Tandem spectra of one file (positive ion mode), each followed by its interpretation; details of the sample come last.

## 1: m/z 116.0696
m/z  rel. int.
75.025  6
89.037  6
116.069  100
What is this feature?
Best ion formula, uncertain: C5H10NO2+. Possibly formed in the source. Retention 0.8 min.

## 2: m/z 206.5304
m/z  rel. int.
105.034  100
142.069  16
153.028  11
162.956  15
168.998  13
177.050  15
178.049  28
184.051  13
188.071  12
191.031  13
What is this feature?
Unknown. Retention 1.4 min.

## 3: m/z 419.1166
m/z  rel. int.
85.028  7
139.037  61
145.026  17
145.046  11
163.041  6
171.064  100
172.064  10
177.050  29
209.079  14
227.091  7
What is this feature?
Best ion formula, uncertain: C17H23O12+. This scan alone may not settle the call. Some main peaks are unassigned, so the spectrum may be mixed. Retention 1.5 min.

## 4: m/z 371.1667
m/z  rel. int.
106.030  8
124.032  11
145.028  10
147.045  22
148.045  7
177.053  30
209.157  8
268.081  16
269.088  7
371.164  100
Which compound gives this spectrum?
Not annotated. Retention 1.6 min.

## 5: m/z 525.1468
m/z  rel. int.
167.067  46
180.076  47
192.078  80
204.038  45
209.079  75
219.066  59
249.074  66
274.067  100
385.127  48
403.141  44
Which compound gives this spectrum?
Tentatively n-carboxyacetyl-d-phenylalanine, O=C(O)CC(=O)NC(Cc1ccccc1)C(=O)O (C12H13NO5, [2M+Na]+). Class: Carboxylic acids and derivatives. This ion alone may not settle the call. Retention 2.0 min.
Peak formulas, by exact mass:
- m/z 192.078 C12H11NNa+
- m/z 219.066 C12H11O4+
- m/z 274.067 C12H13NNaO5+
- m/z 403.141 C21H23O8+ (loss of C3H3N2NaO2)

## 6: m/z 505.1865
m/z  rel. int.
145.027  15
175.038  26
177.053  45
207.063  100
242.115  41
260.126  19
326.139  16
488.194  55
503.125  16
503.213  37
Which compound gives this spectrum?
Best ion formula, uncertain: C22H33O13+. This scan alone may not settle the call. Some main peaks are unassigned, so the spectrum may be mixed. Retention 2.1 min.

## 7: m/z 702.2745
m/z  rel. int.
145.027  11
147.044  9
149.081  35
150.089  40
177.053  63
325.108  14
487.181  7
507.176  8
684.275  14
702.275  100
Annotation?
Formula candidates: C38H44ClF3NO6+ (100% of fragment height). The first would be C38H43ClF3NO6 as [M+H]+. Assuming C38H44ClF3NO6+: peaks explained: 684.275 C38H42ClF3NO5+, 149.081 C6H13O4+, 145.027 C9H5O2+. Retention 2.1 min.

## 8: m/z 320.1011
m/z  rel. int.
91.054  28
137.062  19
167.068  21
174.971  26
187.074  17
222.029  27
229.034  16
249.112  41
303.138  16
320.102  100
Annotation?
Low-mass fragments fit 91.054 C7H7+. Possible markers: 91.054 (benzyl or tropylium). Retention 2.1 min.

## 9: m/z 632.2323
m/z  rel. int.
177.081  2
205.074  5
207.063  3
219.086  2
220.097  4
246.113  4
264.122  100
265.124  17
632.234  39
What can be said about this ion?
Formula candidates: C24H43NO16P+ (94% of fragment height). Retention 2.6 min.

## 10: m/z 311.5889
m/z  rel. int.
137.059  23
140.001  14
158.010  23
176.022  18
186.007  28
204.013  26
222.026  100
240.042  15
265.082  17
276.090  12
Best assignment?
Not annotated. Retention 2.9 min.

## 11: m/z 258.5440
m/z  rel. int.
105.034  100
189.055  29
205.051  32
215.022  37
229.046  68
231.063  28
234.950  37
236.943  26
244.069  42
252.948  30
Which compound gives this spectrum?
No confident match or formula. Retention 3.2 min.

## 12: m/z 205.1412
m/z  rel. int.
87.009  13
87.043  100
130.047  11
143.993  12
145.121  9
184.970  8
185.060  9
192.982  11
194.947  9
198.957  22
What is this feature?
Low-mass fragments fit 87.043 C4H7O2+. Retention 3.9 min.

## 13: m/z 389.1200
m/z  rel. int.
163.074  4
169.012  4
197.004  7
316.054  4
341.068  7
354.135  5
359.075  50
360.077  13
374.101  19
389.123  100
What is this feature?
Likely formula C20H20O8 ([M+H]+, ion C20H21O8+). Class: Flavonoids. This scan alone may not settle the call. Retention 4.4 min.
Peak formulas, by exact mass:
- m/z 163.074 C10H11O2+
- m/z 169.012 C7H5O5+
- m/z 341.068 C18H13O7+ (loss of C2H8O)
- m/z 359.075 C18H15O8+ (loss of C2H6)
- m/z 389.123 precursor

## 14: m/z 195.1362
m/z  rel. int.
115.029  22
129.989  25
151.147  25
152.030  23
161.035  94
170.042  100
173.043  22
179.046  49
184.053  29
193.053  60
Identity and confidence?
Losses from the precursor: CO2 to 151.147. Retention 5.4 min.

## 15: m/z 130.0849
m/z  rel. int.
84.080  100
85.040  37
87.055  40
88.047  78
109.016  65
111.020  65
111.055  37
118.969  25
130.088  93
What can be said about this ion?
Best ion formula, uncertain: C6H12NO2+. This scan alone may not settle the call. Retention 13.0 min.

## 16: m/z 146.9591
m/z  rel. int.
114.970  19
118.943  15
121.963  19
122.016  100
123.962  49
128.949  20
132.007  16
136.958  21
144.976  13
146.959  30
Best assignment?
Losses from the precursor: H2O to 128.949. Retention 15.0 min.

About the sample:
Organism: Citrus sinensis
Acquired on: maXis 4G
Preparation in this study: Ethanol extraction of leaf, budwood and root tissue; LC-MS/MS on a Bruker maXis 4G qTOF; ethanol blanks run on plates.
Disease rating: 3
Material: Roots
Strain: Temple scion
Setting: orchard grove
Extract: ethanol
Genotype: rootstock Cleopatra Mandarin
Title: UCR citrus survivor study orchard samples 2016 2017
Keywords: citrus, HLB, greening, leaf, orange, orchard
